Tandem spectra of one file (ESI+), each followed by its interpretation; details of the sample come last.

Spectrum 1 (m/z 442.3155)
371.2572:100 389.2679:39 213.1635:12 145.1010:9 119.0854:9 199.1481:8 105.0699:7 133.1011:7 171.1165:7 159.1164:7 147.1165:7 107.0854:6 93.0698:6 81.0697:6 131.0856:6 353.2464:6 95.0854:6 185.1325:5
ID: [M+NH4]+ of C24H40O6; a weak lead is alpha-Phocaecholic acid, CC(CC(O)C(=O)O)C1CCC2C3C(O)CC4CC(O)CCC4(C)C3CC(O)C12C or something close to it. Class: Steroids and steroid derivatives. RT = 331 s.
Possible structures for C24H40O6 [M+NH4]+ (probability): alpha-Phocaecholic acid, CC(CC(O)C(=O)O)C1CCC2C3C(O)CC4CC(O)CCC4(C)C3CC(O)C12C 0.30; CC(CC(O)C(=O)O)C1CC(O)C2C3C(O)CC4CC(O)CCC4(C)C3CCC12C 0.11; 1b,3a,7b-Trihydroxy-5b-cholanoic acid, CC12CCC3C(C(O)CC4CC(O)CC(O)C43C)C1CCC2C(O)CCCC(=O)O 0.08; CC(CCC(=O)O)C1CCC2C3C(O)CC4CC(O)CCC4(CO)C3CC(O)C12C 0.04; CC(CCC(=O)O)C1(O)CCC2C3C(O)CC4CC(O)CCC4(C)C3CC(O)C21C 0.03; none of these 0.44
Assigned peaks: 389.2679: C24H37O4+ loss of 2 H2O + NH3; 371.2572: C24H35O3+ loss of H9NO3; 353.2464: C24H33O2+ loss of H11NO4; 213.1635: C16H21+; 199.1481: C15H19+; 185.1325: C14H17+; 171.1165: C13H15+; 159.1164: C12H15+; 147.1165: C11H15+; 145.1010: C11H13+; 131.0856: C10H11+; 119.0854: C9H11+; 107.0854: C8H11+; 105.0699: C8H9+; 95.0854: C7H11+; 93.0698: C7H9+; 81.0697: C6H9+

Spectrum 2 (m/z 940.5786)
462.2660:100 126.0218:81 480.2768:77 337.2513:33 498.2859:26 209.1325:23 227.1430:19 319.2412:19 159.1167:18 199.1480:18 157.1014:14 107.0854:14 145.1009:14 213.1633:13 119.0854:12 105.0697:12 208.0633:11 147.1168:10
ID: By mass alone: 159.1167 C12H15+, 157.1014 C12H13+, 147.1168 C11H15+, 145.1009 C11H13+, 119.0854 C9H11+, 107.0854 C8H11+, 105.0697 C8H9+. RT = 332 s

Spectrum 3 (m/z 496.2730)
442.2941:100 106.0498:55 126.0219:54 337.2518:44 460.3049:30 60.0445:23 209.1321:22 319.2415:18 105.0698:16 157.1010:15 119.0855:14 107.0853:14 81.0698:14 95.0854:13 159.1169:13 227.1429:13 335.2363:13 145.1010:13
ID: Best ion formula, uncertain: C26H42NO6S+. RT = 332 s.
Assigned peaks: 337.2518: C24H33O+; 335.2363: C24H31O+; 319.2415: C24H31+; 227.1429: C16H19O+; 209.1321: C16H17+; 159.1169: C12H15+; 157.1010: C12H13+; 145.1010: C11H13+; 126.0219: C2H8NO3S+; 119.0855: C9H11+; 107.0853: C8H11+; 106.0498: C3H8NO3+; 105.0698: C8H9+; 95.0854: C7H11+; 81.0698: C6H9+; 60.0445: C2H6NO+

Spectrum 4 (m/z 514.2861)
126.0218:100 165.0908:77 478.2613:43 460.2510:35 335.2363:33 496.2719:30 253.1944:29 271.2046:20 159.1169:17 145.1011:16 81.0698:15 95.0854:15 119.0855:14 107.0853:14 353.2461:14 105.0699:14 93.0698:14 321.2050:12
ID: By mass alone: 159.1169 C12H15+, 145.1011 C11H13+, 119.0855 C9H11+, 107.0853 C8H11+, 105.0699 C8H9+, 95.0854 C7H11+, 93.0698 C7H9+, 81.0698 C6H9+. RT = 333 s

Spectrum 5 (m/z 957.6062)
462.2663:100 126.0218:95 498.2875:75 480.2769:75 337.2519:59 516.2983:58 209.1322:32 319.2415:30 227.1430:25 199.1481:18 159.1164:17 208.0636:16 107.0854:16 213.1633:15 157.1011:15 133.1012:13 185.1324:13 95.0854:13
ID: By mass alone: 159.1164 C12H15+, 157.1011 C12H13+, 107.0854 C8H11+, 95.0854 C7H11+. RT = 334 s

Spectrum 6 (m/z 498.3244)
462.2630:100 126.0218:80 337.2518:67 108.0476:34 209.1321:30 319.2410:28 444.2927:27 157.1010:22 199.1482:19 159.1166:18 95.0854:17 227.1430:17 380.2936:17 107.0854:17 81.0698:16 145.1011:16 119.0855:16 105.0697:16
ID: Best ion formula, uncertain: C27H48NO5S+. Class: Steroids and steroid derivatives. RT = 334 s.
Assigned peaks: 444.2927: C27H42NO2S+ loss of 3 H2O; 380.2936: C26H38NO+; 337.2518: C24H33O+; 319.2410: C24H31+; 227.1430: C16H19O+; 209.1321: C16H17+; 199.1482: C15H19+; 159.1166: C12H15+; 157.1010: C12H13+; 145.1011: C11H13+; 126.0218: C2H8NO3S+; 119.0855: C9H11+; 108.0476: C3H10NOS+; 107.0854: C8H11+; 105.0697: C8H9+; 95.0854: C7H11+; 81.0698: C6H9+

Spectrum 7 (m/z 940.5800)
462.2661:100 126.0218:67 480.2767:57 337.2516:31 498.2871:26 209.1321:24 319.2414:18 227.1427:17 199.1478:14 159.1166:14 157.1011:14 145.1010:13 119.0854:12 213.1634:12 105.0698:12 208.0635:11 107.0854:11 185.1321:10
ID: By mass alone: 159.1166 C12H15+, 157.1011 C12H13+, 145.1010 C11H13+, 119.0854 C9H11+, 107.0854 C8H11+, 105.0698 C8H9+. RT = 335 s

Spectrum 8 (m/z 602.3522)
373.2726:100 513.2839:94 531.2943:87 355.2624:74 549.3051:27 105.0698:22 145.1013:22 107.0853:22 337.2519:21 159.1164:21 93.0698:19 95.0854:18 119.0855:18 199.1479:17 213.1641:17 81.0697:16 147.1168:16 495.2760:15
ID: [M+NH4]+ of C30H48O11; a weak lead is choloyl-24-O-(beta-glucuronate), CC(CCC(=O)OC1OC(C(=O)O)C(O)C(O)C1O)C1CCC2C3C(O)CC4CC(O)CCC4(C)C3CC(O)C12C or something close to it. Class: Steroids and steroid derivatives. RT = 337 s.
Possible structures for C30H48O11 [M+NH4]+ (probability): choloyl-24-O-(beta-glucuronate), CC(CCC(=O)OC1OC(C(=O)O)C(O)C(O)C1O)C1CCC2C3C(O)CC4CC(O)CCC4(C)C3CC(O)C12C 0.16; Cholic acid glucuronide, CC(CCC(=O)O)C1CCC2C3C(O)CC4CC(OC5OC(C(=O)O)C(O)C(O)C5O)CCC4(C)C3CC(O)C12C 0.05; none of these 0.79
Assigned peaks: 549.3051: C30H45O9+ loss of 2 H2O + NH3; 531.2943: C30H43O8+ loss of H9NO3; 513.2839: C30H41O7+ loss of H11NO4; 373.2726: C24H37O3+; 213.1641: C16H21+; 199.1479: C15H19+; 159.1164: C12H15+; 147.1168: C11H15+; 145.1013: C11H13+; 119.0855: C9H11+; 107.0853: C8H11+; 105.0698: C8H9+; 95.0854: C7H11+; 93.0698: C7H9+; 81.0697: C6H9+

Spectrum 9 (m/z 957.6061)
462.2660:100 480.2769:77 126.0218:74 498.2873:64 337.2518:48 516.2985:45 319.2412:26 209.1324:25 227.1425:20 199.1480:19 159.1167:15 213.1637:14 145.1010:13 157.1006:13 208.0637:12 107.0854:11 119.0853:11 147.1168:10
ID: By mass alone: 159.1167 C12H15+, 157.1006 C12H13+, 147.1168 C11H15+, 145.1010 C11H13+, 119.0853 C9H11+, 107.0854 C8H11+. RT = 338 s

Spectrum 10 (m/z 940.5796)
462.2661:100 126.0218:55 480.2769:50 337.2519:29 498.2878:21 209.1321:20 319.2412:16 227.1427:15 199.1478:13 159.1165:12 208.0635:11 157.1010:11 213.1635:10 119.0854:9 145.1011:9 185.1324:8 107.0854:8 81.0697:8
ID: By mass alone: 159.1165 C12H15+, 157.1010 C12H13+, 145.1011 C11H13+, 119.0854 C9H11+, 107.0854 C8H11+, 81.0697 C6H9+. RT = 339 s

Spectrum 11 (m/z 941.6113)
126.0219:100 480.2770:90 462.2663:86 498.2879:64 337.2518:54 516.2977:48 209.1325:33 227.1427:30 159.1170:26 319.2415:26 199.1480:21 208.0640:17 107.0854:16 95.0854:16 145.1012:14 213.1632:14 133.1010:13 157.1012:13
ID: Best ion formula, uncertain: C54H89N2O7S2+. This ion alone may not settle the call. RT = 342 s.
Assigned peaks: 498.2879: C26H44NO6S+; 480.2770: C26H42NO5S+; 462.2663: C26H40NO4S+; 227.1427: C16H19O+; 213.1632: C16H21+; 208.0640: C7H14NO4S+; 199.1480: C15H19+; 159.1170: C12H15+; 157.1012: C12H13+; 145.1012: C11H13+; 126.0219: C2H8NO3S+; 107.0854: C8H11+; 95.0854: C7H11+

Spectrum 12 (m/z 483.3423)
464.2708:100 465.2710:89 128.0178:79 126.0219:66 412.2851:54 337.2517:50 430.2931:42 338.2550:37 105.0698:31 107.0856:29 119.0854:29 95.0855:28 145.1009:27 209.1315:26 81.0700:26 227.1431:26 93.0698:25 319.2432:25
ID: Best ion formula, uncertain: C26H47N2O6+. Class: Steroids and steroid derivatives. RT = 344 s.
Assigned peaks: 430.2931: C26H40NO4+ loss of 2 H2O + NH3; 412.2851: C26H38NO3+ loss of H9NO3; 338.2550: C19H34N2O3+•; 337.2517: C24H33O+; 227.1431: C16H19O+; 209.1315: C16H17+; 145.1009: C11H13+; 119.0854: C9H11+; 107.0856: C8H11+; 105.0698: C8H9+; 95.0855: C7H11+; 93.0698: C7H9+; 81.0700: C6H9+

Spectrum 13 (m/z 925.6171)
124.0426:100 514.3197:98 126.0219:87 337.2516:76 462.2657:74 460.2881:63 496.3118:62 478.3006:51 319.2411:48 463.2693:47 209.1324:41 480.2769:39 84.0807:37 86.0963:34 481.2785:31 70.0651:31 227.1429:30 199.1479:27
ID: By mass alone: 86.0963 C5H12N+, 84.0807 C5H10N+, 70.0651 C4H8N+. Commonly read as 86.0963 (leucine or isoleucine immonium), 84.0807 (lysine or pipecolate immonium), 70.0651 (proline immonium), though other structures fit. RT = 347 s

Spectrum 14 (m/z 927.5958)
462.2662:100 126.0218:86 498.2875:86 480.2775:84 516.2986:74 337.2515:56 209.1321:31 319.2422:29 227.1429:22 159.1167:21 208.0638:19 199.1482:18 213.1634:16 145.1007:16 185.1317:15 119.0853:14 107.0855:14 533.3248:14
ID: By mass alone: 159.1167 C12H15+, 145.1007 C11H13+, 119.0853 C9H11+, 107.0855 C8H11+. RT = 348 s

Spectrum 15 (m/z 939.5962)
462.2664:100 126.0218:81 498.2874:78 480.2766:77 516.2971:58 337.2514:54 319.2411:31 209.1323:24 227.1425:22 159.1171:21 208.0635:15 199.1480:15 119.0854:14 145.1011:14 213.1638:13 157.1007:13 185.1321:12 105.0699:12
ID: By mass alone: 159.1171 C12H15+, 157.1007 C12H13+, 145.1011 C11H13+, 119.0854 C9H11+, 105.0699 C8H9+. RT = 348 s

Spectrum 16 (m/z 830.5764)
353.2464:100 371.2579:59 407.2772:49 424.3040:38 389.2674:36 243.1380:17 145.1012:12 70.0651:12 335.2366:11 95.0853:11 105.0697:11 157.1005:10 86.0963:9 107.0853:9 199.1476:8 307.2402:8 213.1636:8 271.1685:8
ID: [2M+NH4]+ of C24H38O5; a weak lead is 3-Dehydrocholic acid, CC(CCC(=O)O)C1CCC2C3C(O)CC4CC(=O)CCC4(C)C3CC(O)C12C or something close to it. Class: Steroids and steroid derivatives. This ion alone may not settle the call. RT = 349 s.
Assigned peaks: 424.3040: C24H42NO5+; 407.2772: C24H39O5+; 389.2674: C24H37O4+; 371.2579: C24H35O3+; 353.2464: C24H33O2+; 335.2366: C24H31O+; 271.1685: C18H23O2+; 243.1380: C16H19O2+; 213.1636: C16H21+; 199.1476: C15H19+; 157.1005: C12H13+; 145.1012: C11H13+; 107.0853: C8H11+; 105.0697: C8H9+; 95.0853: C7H11+; 86.0963: C5H12N+; 70.0651: C4H8N+

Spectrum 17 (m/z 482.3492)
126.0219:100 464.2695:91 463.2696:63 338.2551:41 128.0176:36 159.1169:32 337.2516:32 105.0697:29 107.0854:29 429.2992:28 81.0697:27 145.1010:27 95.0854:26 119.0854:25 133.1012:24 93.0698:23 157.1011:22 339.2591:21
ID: Likely formula C27H44O6 ([M+NH4]+, ion C27H48NO6+). A better scan would help confirm this. RT = 354 s.
Assigned peaks: 429.2992: C27H41O4+ loss of 2 H2O + NH3; 337.2516: C24H33O+; 159.1169: C12H15+; 157.1011: C12H13+; 145.1010: C11H13+; 119.0854: C9H11+; 107.0854: C8H11+; 105.0697: C8H9+; 95.0854: C7H11+; 93.0698: C7H9+; 81.0697: C6H9+

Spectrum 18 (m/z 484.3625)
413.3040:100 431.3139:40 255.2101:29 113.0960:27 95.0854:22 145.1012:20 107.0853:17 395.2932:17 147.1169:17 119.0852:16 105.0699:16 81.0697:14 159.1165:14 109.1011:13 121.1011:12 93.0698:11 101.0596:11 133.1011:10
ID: [M+NH4]+ of C27H46O6; probably CC(CCCC(CO)C(=O)O)C1CCC2C3C(O)CC4CC(O)CCC4(C)C3CC(O)C12C or a near isomer. Class: Steroids and steroid derivatives. RT = 357 s.
Possible structures for C27H46O6 [M+NH4]+ (probability): CC(CCC(O)C(C)C(=O)O)C1CCC2C3C(O)CC4CC(O)CCC4(C)C3CC(O)C12C 0.09; CC(CCCC(CO)C(=O)O)C1CCC2C3C(O)CC4CC(O)CCC4(C)C3CC(O)C12C 0.08; CC(CCCC(C)C1CCC2C3C(O)CC4CC(O)CC(O)C4(C)C3CC(O)C12C)C(=O)O 0.03; none of these 0.80
Assigned peaks: 431.3139: C27H43O4+ loss of 2 H2O + NH3; 413.3040: C27H41O3+ loss of H9NO3; 395.2932: C27H39O2+ loss of H11NO4; 255.2101: C19H27+; 159.1165: C12H15+; 147.1169: C11H15+; 145.1012: C11H13+; 121.1011: C9H13+; 119.0852: C9H11+; 113.0960: C7H13O+; 109.1011: C8H13+; 107.0853: C8H11+; 105.0699: C8H9+; 101.0596: C5H9O2+; 95.0854: C7H11+; 93.0698: C7H9+; 81.0697: C6H9+

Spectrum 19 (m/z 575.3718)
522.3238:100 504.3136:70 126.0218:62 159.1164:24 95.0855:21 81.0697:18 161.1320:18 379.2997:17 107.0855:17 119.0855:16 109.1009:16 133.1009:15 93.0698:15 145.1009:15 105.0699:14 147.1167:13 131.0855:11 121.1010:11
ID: [M+NH4]+ of C29H51NO7S; a weak lead is CC(CCCC(C)C1CCC2C3C(O)CC4CC(O)CCC4(C)C3CC(O)C12C)C(=O)NCCS(=O)(=O)O or something close to it. Class: Steroids and steroid derivatives. RT = 360 s.
Possible structures for C29H51NO7S [M+NH4]+ (probability): CC(CCCC(C)C1CCC2C3C(O)CC4CC(O)CCC4(C)C3CC(O)C12C)C(=O)NCCS(=O)(=O)O 0.27; CC(CCCC(C)C1CCC2C3C(O)CC4CC(O)CC(O)C4(C)C3CCC12C)C(=O)NCCS(=O)(=O)O 0.03; none of these 0.70
Assigned peaks: 522.3238: C29H48NO5S+ loss of 2 H2O + NH3; 504.3136: C29H46NO4S+ loss of H9NO3; 161.1320: C12H17+; 159.1164: C12H15+; 147.1167: C11H15+; 145.1009: C11H13+; 131.0855: C10H11+; 126.0218: C2H8NO3S+; 121.1010: C9H13+; 119.0855: C9H11+; 109.1009: C8H13+; 107.0855: C8H11+; 105.0699: C8H9+; 95.0855: C7H11+; 93.0698: C7H9+; 81.0697: C6H9+

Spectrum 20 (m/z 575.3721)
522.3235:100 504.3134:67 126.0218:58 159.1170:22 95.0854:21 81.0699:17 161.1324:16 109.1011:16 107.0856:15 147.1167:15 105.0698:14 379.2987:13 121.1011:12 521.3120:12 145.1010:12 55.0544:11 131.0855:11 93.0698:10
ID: [M+NH4]+ of C29H51NO7S; a weak lead is CC(CCCC(C)C1CCC2C3C(O)CC4CC(O)CCC4(C)C3CC(O)C12C)C(=O)NCCS(=O)(=O)O or something close to it. Class: Steroids and steroid derivatives. RT = 363 s.
Possible structures for C29H51NO7S [M+NH4]+ (probability): CC(CCCC(C)C1CCC2C3C(O)CC4CC(O)CCC4(C)C3CC(O)C12C)C(=O)NCCS(=O)(=O)O 0.27; CC(CCCC(C)C1CCC2C3C(O)CC4CC(O)CC(O)C4(C)C3CCC12C)C(=O)NCCS(=O)(=O)O 0.03; none of these 0.70
Assigned peaks: 522.3235: C29H48NO5S+ loss of 2 H2O + NH3; 504.3134: C29H46NO4S+ loss of H9NO3; 161.1324: C12H17+; 159.1170: C12H15+; 147.1167: C11H15+; 145.1010: C11H13+; 131.0855: C10H11+; 126.0218: C2H8NO3S+; 121.1011: C9H13+; 109.1011: C8H13+; 107.0856: C8H11+; 105.0698: C8H9+; 95.0854: C7H11+; 93.0698: C7H9+; 81.0699: C6H9+; 55.0544: C4H7+

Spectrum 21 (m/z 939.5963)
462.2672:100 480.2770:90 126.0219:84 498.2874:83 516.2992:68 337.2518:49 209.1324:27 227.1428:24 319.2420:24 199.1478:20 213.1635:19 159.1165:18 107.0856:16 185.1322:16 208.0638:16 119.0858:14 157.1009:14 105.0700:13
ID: By mass alone: 159.1165 C12H15+, 157.1009 C12H13+, 119.0858 C9H11+, 107.0856 C8H11+, 105.0700 C8H9+. RT = 364 s

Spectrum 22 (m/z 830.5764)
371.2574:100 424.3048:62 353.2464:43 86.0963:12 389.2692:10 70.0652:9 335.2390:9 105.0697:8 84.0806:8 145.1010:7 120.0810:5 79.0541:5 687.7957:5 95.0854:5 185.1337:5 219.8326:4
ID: [2M+NH4]+ of C24H38O5; probably 3-Dehydrocholic acid, CC(CCC(=O)O)C1CCC2C3C(O)CC4CC(=O)CCC4(C)C3CC(O)C12C or a near isomer. Class: Steroids and steroid derivatives. This ion alone may not settle the call. RT = 364 s.
Assigned peaks: 424.3048: C24H42NO5+; 389.2692: C24H37O4+; 371.2574: C24H35O3+; 353.2464: C24H33O2+; 145.1010: C11H13+; 120.0810: C8H10N+; 105.0697: C8H9+; 95.0854: C7H11+; 86.0963: C5H12N+; 84.0806: C5H10N+; 79.0541: C6H7+; 70.0652: C4H8N+

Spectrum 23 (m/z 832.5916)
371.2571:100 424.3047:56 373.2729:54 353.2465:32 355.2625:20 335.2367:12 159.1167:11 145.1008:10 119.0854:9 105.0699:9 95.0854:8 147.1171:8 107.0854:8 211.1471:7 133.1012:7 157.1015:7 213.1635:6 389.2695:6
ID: Best ion formula, uncertain: C48H82NO10+. RT = 364 s.
Assigned peaks: 424.3047: C24H42NO5+; 389.2695: C24H37O4+; 373.2729: C24H37O3+; 371.2571: C24H35O3+; 355.2625: C24H35O2+; 353.2465: C24H33O2+; 335.2367: C24H31O+; 213.1635: C16H21+; 211.1471: C16H19+; 159.1167: C12H15+; 157.1015: C12H13+; 147.1171: C11H15+; 145.1008: C11H13+; 119.0854: C9H11+; 107.0854: C8H11+; 105.0699: C8H9+; 95.0854: C7H11+

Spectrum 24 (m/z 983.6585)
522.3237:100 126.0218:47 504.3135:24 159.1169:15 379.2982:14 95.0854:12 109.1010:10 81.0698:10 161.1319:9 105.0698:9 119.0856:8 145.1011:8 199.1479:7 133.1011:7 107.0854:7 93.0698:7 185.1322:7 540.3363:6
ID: By mass alone: 161.1319 C12H17+, 159.1169 C12H15+, 145.1011 C11H13+, 119.0856 C9H11+, 109.1010 C8H13+, 107.0854 C8H11+, 105.0698 C8H9+, 95.0854 C7H11+, 93.0698 C7H9+, 81.0698 C6H9+. RT = 366 s

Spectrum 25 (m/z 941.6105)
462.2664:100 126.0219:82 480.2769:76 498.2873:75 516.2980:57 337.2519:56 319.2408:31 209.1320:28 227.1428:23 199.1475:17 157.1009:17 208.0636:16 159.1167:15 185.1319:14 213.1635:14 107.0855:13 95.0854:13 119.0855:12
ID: Best ion formula, uncertain: C54H89N2O7S2+. This ion alone may not settle the call. RT = 367 s.
Assigned peaks: 462.2664: C26H40NO4S+; 227.1428: C16H19O+; 213.1635: C16H21+; 208.0636: C7H14NO4S+; 199.1475: C15H19+; 185.1319: C14H17+; 159.1167: C12H15+; 157.1009: C12H13+; 126.0219: C2H8NO3S+; 119.0855: C9H11+; 107.0855: C8H11+; 95.0854: C7H11+

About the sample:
Organism or sample type: Mus musculus
Instrument: Q Exactive
Study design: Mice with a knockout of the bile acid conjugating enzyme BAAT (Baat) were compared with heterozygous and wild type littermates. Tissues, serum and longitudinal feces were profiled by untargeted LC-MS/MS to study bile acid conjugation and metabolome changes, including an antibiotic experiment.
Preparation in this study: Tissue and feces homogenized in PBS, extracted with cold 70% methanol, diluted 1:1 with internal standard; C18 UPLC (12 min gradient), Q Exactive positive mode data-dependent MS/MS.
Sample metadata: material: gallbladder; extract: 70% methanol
Title: BAAT knockout mouse metabolome
Keywords: Mouse, bile acid, BAAT
